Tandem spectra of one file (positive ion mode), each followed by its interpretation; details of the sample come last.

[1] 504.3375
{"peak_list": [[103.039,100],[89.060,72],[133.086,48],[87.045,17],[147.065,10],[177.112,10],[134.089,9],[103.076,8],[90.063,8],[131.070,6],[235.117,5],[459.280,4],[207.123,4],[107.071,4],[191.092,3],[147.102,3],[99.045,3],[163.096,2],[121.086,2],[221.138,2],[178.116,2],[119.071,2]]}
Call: Ion C22H50NO11+, likely [M+NH4]+ of C22H46O11; structure open. Likely class: Organooxygen compounds. Estimated probability 0.76. Elutes at 4.2 min.
Peak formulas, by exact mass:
  87.045: C4H7O2+
  89.060: C4H9O2+
  103.039: C4H7O3+
  103.076: C5H11O2+
  131.070: C6H11O3+
  133.086: C6H13O3+
  147.065: C6H11O4+
  177.112: C8H17O4+
  459.280: C20H43O11+ loss of C2H7N
Ranked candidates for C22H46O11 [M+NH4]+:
  CCOCCOCCOCCOCCOCCOCCOCCOCCOCCOCCO 0.30
  other 0.70

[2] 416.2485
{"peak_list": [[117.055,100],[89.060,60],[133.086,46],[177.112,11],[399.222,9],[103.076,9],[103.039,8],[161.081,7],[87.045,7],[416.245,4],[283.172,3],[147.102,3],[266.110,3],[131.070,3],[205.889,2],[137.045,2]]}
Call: [M+NH4]+ of C17H34O10; best candidate, uncertain: COC(=O)COCCOCCOCCOCCOCCOCCOCCO. Likely class: Carboxylic acids and derivatives. Estimated probability 0.69. Elutes at 4.3 min.
Peak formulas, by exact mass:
  87.045: C4H7O2+
  89.060: C4H9O2+
  103.039: C4H7O3+
  103.076: C5H11O2+
  117.055: C5H9O3+
  133.086: C6H13O3+
  161.081: C7H13O4+
  177.112: C8H17O4+
Ranked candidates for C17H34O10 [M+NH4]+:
  COC(=O)COCCOCCOCCOCCOCCOCCOCCO 0.69
  O=C(O)CCOCCOCCOCCOCCOCCOCCOCCO 0.04
  other 0.27

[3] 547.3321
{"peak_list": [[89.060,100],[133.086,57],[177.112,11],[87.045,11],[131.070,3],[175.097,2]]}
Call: Likely dodecaethylene glycol, OCCOCCOCCOCCOCCOCCOCCOCCOCCOCCOCCOCCO (C24H50O13, [M+H]+). Likely class: Organooxygen compounds. Estimated probability 0.84. Elutes at 4.4 min.
Peak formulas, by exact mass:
  87.045: C4H7O2+
  89.060: C4H9O2+ (*CCOCCO)
  133.086: C6H13O3+ (*CCOCCOCCO)
  177.112: C8H17O4+ (*CCOCCOCCOCCO)
Ranked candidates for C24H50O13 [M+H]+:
  dodecaethylene glycol, OCCOCCOCCOCCOCCOCCOCCOCCOCCOCCOCCOCCO 0.84
  other 0.16

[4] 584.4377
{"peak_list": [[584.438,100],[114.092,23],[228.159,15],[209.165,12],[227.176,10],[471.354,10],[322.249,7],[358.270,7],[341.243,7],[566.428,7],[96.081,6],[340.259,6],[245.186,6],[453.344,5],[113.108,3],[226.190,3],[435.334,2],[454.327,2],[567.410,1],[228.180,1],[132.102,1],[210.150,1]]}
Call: Likely NCCCCCC(=O)NCCCCCC(=O)NCCCCCC(=O)NCCCCCC(=O)NCCCCCC(=O)O (C30H57N5O6, [M+H]+). Likely class: Fatty Acyls. Estimated probability 0.80. Elutes at 4.4 min.
Peak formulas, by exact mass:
  96.081: C6H10N+
  113.108: C6H13N2+
  114.092: C6H12NO+ (*C(=O)CCCCCN)
  132.102: C6H14NO2+ (*NCCCCCC(=O)O)
  209.165: C12H21N2O+
  227.176: C12H23N2O2+ (*C(=O)CCCCCNC(=O)CCCCCN)
  228.159: C12H22NO3+ (*CCCCCC(=O)NCCCCCC(=O)O)
  245.186: C12H25N2O3+ (*NCCCCCC(=O)NCCCCCC(=O)O)
  341.243: C16H31N5O3+•
  435.334: C24H43N4O3+
  453.344: C24H45N4O4+ (*C(=O)CCCCCNC(=O)CCCCCNC(=O)CCCCCNC(=O)CCCCCN)
  566.428: C30H56N5O5+ loss of H2O
  584.438: C30H58N5O6+ precursor
Ranked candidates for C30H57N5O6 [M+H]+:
  NCCCCCC(=O)NCCCCCC(=O)NCCCCCC(=O)NCCCCCC(=O)NCCCCCC(=O)O 0.80
  other 0.20

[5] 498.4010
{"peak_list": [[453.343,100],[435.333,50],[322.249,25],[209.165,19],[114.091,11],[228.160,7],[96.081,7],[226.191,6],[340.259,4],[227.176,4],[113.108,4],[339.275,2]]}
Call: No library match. Formula: undetermined. Small ions: 114.091 C6H12NO+, 96.081 C6H10N+. Elutes at 4.4 min.

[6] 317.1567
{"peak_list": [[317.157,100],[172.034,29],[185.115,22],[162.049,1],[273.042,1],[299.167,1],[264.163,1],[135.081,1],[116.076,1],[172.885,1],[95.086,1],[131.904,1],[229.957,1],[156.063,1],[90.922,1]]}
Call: Best ion formula, uncertain: C13H26NaO7+. Another ion of the same compound would help confirm this. Elutes at 4.4 min.

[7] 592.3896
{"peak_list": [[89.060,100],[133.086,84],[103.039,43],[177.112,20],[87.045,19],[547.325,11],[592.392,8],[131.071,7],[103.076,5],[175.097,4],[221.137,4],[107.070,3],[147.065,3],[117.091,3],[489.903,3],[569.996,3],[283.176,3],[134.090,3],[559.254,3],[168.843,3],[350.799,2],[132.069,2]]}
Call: Ion C26H58NO13+, likely [M+NH4]+ of C26H54O13; structure open. Likely class: Organooxygen compounds. Estimated probability 0.75. Elutes at 4.5 min.
Peak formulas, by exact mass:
  87.045: C4H7O2+
  89.060: C4H9O2+
  103.039: C4H7O3+
  103.076: C5H11O2+
  131.071: C6H11O3+
  133.086: C6H13O3+
  177.112: C8H17O4+
  592.392: C26H58NO13+ precursor
Ranked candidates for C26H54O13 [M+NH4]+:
  CCOCCOCCOCCOCCOCCOCCOCCOCCOCCOCCOCCOCCO 0.43
  OCCOCCOCCOCCOCCOCCCCOCCOCCOCCOCCOCCOCCO 0.05
  other 0.52

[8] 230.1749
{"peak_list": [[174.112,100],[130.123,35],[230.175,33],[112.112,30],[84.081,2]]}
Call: Likely Icaridin, CCC(C)OC(=O)N1CCCCC1CCO (C12H23NO3, [M+H]+). Likely class: Piperidines. Estimated probability 0.81. Elutes at 4.5 min.
Peak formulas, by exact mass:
  112.112: C7H14N+
  130.123: C7H16NO+ (*N1CCCCC1CCO)
  174.112: C8H16NO3+ (*OC(=O)N1CCCCC1CCO)
  230.175: C12H24NO3+ precursor
Ranked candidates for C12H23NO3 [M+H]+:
  Icaridin, CCC(C)OC(=O)N1CCCCC1CCO 0.81
  other 0.19

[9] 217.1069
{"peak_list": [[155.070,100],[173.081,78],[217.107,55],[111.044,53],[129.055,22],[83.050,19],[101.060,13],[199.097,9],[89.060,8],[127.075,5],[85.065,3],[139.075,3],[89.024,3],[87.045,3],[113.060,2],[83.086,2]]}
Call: [M+H]+ of C10H16O5; best candidate, uncertain: Lactone G (AA-DEG), O=C1CCCCC(=O)OCCOCCO1. Estimated probability 0.63. Elutes at 4.5 min.
Peak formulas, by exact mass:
  83.050: C5H7O+
  89.060: C4H9O2+
  101.060: C5H9O2+
  111.044: C6H7O2+
  127.075: C7H11O2+ loss of C3H6O3
  129.055: C6H9O3+ loss of C4H8O2
  155.070: C8H11O3+ loss of C2H6O2
  173.081: C8H13O4+ loss of C2H4O
  199.097: C10H15O4+ loss of H2O
  217.107: C10H17O5+ precursor
Ranked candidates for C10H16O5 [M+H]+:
  Lactone G (AA-DEG), O=C1CCCCC(=O)OCCOCCO1 0.63
  other 0.37

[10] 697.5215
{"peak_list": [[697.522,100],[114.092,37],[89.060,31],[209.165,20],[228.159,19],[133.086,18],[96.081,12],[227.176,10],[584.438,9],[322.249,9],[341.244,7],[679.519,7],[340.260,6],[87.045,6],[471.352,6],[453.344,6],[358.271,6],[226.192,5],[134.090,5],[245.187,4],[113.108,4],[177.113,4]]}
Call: Likely NCCCCCC(=O)NCCCCCC(=O)NCCCCCC(=O)NCCCCCC(=O)NCCCCCC(=O)NCCCCCC(=O)O (C36H68N6O7, [M+H]+). Estimated probability 0.75. Elutes at 4.6 min.
Peak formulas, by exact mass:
  87.045: C4H7O2+ (*CCCC(=O)O)
  96.081: C6H10N+
  113.108: C6H13N2+
  114.092: C6H12NO+ (*C(=O)CCCCCN)
  209.165: C12H21N2O+
  226.192: C12H24N3O+
  227.176: C12H23N2O2+ (*C(=O)CCCCCNC(=O)CCCCCN)
  228.159: C12H22NO3+ (*CCCCCC(=O)NCCCCCC(=O)O)
  245.187: C12H25N2O3+ (*NCCCCCC(=O)NCCCCCC(=O)O)
  322.249: C18H32N3O2+
  341.244: C18H33N2O4+ (*CCCCCC(=O)NCCCCCC(=O)NCCCCCC(=O)O)
  358.271: C18H36N3O4+ (*NCCCCCC(=O)NCCCCCC(=O)NCCCCCC(=O)O)
  453.344: C24H45N4O4+ (*C(=O)CCCCCNC(=O)CCCCCNC(=O)CCCCCNC(=O)CCCCCN)
  471.352: C19H47N6O7+
  697.522: C36H69N6O7+ precursor
Ranked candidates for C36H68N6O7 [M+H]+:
  NCCCCCC(=O)NCCCCCC(=O)NCCCCCC(=O)NCCCCCC(=O)NCCCCCC(=O)NCCCCCC(=O)O 0.75
  other 0.25

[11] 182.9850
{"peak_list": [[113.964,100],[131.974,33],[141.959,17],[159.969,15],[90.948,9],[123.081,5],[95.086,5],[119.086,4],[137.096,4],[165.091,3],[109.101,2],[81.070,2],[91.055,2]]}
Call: Likely inorganic or metal-containing ion. This scan alone may not settle the call. Estimated probability 0.78. Elutes at 4.6 min.

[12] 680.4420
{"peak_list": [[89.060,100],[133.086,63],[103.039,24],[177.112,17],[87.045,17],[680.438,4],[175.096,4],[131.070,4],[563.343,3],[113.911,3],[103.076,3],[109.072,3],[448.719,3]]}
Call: Tentatively OCCOCCOCCOCCOCCOCCOCCCCOCCOCCOCCOCCOCCOCCOCCO or a related isomer (C30H62O15, [M+NH4]+). Likely class: Organooxygen compounds. Estimated probability 0.52. Elutes at 4.7 min.
Peak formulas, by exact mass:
  87.045: C4H7O2+
  89.060: C4H9O2+
  103.039: C4H7O3+
  133.086: C6H13O3+
  177.112: C8H17O4+
  680.438: C30H66NO15+ precursor
Ranked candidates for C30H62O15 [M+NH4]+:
  CCOCCOCCOCCOCCOCCOCCOCCOCCOCCOCCOCCOCCOCCOCCO 0.30
  OCCOCCOCCOCCOCCOCCOCCCCOCCOCCOCCOCCOCCOCCOCCO 0.17
  other 0.53

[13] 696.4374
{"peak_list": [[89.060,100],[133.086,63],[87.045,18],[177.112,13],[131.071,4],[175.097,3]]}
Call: Likely HO-PEG15-OH, OCCOCCOCCOCCOCCOCCOCCOCCOCCOCCOCCOCCOCCOCCOCCO (C30H62O16, [M+NH4]+). Likely class: Organooxygen compounds. Estimated probability 0.89. Elutes at 4.8 min.
Peak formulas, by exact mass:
  87.045: C4H7O2+
  89.060: C4H9O2+ (*CCOCCO)
  131.071: C6H11O3+
  133.086: C6H13O3+ (*CCOCCOCCO)
  177.112: C8H17O4+ (*CCOCCOCCOCCO)
Ranked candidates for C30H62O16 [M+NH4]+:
  HO-PEG15-OH, OCCOCCOCCOCCOCCOCCOCCOCCOCCOCCOCCOCCOCCOCCOCCO 0.89
  other 0.11

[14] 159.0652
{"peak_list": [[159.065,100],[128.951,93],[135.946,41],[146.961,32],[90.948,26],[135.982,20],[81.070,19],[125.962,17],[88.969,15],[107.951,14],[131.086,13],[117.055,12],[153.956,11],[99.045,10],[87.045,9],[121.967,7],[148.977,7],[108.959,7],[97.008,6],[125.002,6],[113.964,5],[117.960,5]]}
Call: Likely inorganic or metal-containing ion. Estimated probability 0.80. Elutes at 4.8 min.

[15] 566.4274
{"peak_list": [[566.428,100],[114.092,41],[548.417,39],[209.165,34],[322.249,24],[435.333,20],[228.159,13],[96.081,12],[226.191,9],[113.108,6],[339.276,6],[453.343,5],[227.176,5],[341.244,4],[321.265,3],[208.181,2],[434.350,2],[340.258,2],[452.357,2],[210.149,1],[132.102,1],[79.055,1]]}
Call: [M+H]+ of C30H55N5O5; best candidate, uncertain: O=C1CCCCCNC(=O)CCCCCNC(=O)CCCCCNC(=O)CCCCCNC(=O)CCCCCN1. Estimated probability 0.58. Elutes at 4.8 min.
Peak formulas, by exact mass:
  96.081: C6H10N+
  113.108: C6H13N2+
  114.092: C6H12NO+
  208.181: C12H22N3+
  209.165: C12H21N2O+
  226.191: C12H24N3O+
  227.176: C12H23N2O2+
  228.159: C12H22NO3+
  339.276: C18H35N4O2+
  341.244: C18H33N2O4+
  434.350: C24H44N5O2+
  435.333: C24H43N4O3+
  548.417: C30H54N5O4+ loss of H2O
  566.428: C30H56N5O5+ precursor
Ranked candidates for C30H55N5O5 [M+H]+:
  O=C1CCCCCNC(=O)CCCCCNC(=O)CCCCCNC(=O)CCCCCNC(=O)CCCCCN1 0.58
  other 0.42

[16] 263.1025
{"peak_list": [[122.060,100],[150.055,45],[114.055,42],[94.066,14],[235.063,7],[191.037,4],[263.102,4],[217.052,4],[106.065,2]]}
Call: [M+H]+ of C13H14N2O4; best candidate, uncertain: Pukeleimide E, C=C1CC(=CC(=O)N2CC(OC)=CC2=O)N(C)C1=O. Estimated probability 0.67. Elutes at 4.8 min.
Peak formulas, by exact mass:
  94.066: C6H8N+
  114.055: C5H8NO2+
  122.060: C7H8NO+
  150.055: C8H8NO2+
  263.102: C13H15N2O4+ precursor
Ranked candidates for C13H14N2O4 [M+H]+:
  Pukeleimide E, C=C1CC(=CC(=O)N2CC(OC)=CC2=O)N(C)C1=O 0.67
  other 0.33

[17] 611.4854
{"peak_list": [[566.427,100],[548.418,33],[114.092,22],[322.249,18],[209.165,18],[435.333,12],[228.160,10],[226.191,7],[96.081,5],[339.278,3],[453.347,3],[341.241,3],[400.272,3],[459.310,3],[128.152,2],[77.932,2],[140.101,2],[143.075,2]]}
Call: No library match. Formula: undetermined. Small ions: 114.092 C6H12NO+, 96.081 C6H10N+. Elutes at 4.8 min.

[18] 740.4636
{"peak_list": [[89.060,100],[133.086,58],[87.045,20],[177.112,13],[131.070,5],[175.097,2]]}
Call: Likely HO-PEG16-OH, OCCOCCOCCOCCOCCOCCOCCOCCOCCOCCOCCOCCOCCOCCOCCOCCO (C32H66O17, [M+NH4]+). Likely class: Organooxygen compounds. Estimated probability 0.84. Elutes at 4.9 min.
Peak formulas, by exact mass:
  87.045: C4H7O2+
  89.060: C4H9O2+ (*CCOCCO)
  131.070: C6H11O3+
  133.086: C6H13O3+ (*CCOCCOCCO)
  177.112: C8H17O4+ (*CCOCCOCCOCCO)
Ranked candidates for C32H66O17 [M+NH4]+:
  HO-PEG16-OH, OCCOCCOCCOCCOCCOCCOCCOCCOCCOCCOCCOCCOCCOCCOCCOCCO 0.84
  other 0.16

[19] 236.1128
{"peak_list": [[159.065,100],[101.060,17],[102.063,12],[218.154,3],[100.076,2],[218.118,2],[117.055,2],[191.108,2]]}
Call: Likely triacetin, CC(=O)OCC(COC(C)=O)OC(C)=O (C9H14O6, [M+NH4]+). This scan alone may not settle the call. Estimated probability 0.76. Elutes at 4.9 min.
Peak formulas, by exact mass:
  101.060: C5H9O2+
  159.065: C7H11O4+ loss of C2H7NO2
Ranked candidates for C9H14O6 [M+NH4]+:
  triacetin, CC(=O)OCC(COC(C)=O)OC(C)=O 0.76
  1,1-diacetyloxypropan-2-yl acetate, CC(=O)OC(C)C(OC(C)=O)OC(C)=O 0.04
  other 0.20

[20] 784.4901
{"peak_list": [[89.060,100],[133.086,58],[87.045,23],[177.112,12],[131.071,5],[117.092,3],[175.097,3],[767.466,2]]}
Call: Likely HO-PEG17-OH, OCCOCCOCCOCCOCCOCCOCCOCCOCCOCCOCCOCCOCCOCCOCCOCCOCCO (C34H70O18, [M+NH4]+). Likely class: Organooxygen compounds. Estimated probability 0.87. Elutes at 5.0 min.
Peak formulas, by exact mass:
  87.045: C4H7O2+
  89.060: C4H9O2+ (*CCOCCO)
  131.071: C6H11O3+
  133.086: C6H13O3+ (*CCOCCOCCO)
  177.112: C8H17O4+ (*CCOCCOCCOCCO)
Ranked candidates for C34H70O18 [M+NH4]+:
  HO-PEG17-OH, OCCOCCOCCOCCOCCOCCOCCOCCOCCOCCOCCOCCOCCOCCOCCOCCOCCO 0.87
  other 0.13

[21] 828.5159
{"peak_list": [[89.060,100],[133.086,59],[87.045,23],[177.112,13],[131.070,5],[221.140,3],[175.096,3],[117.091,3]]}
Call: Likely OCCOCCOCCOCCOCCOCCOCCOCCOCCOCCOCCOCCOCCOCCOCCOCCOCCOCCO (C36H74O19, [M+NH4]+). Likely class: Organooxygen compounds. Estimated probability 0.70. Elutes at 5.1 min.
Peak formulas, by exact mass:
  87.045: C4H7O2+
  89.060: C4H9O2+ (*CCOCCO)
  131.070: C6H11O3+
  133.086: C6H13O3+ (*CCOCCOCCO)
  177.112: C8H17O4+ (*CCOCCOCCOCCO)
Ranked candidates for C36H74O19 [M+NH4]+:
  OCCOCCOCCOCCOCCOCCOCCOCCOCCOCCOCCOCCOCCOCCOCCOCCOCCOCCO 0.70
  other 0.30

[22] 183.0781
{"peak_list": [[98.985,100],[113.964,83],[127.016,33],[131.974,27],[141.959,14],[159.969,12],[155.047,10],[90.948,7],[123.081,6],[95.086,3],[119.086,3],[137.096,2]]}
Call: The ion is C6H16O4P+. This scan alone may not settle the call. Much of the strong signal is not assigned to this ion. Elutes at 5.1 min.

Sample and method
Source given for the study: environmental samples
Instrument: Q Exactive
Preparation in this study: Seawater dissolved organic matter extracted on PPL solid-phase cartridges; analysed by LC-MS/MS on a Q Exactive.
This injection: extract: PPL solid phase extraction; setting: coastal survey (MBHUI); material: seawater dissolved organic matter (PPL extract)
Study: Hawaii SMART and MBHUI coastal survey by LC-MS/MS
Keywords: DOM, Hawaii, Non-targeted LC-MS/MS
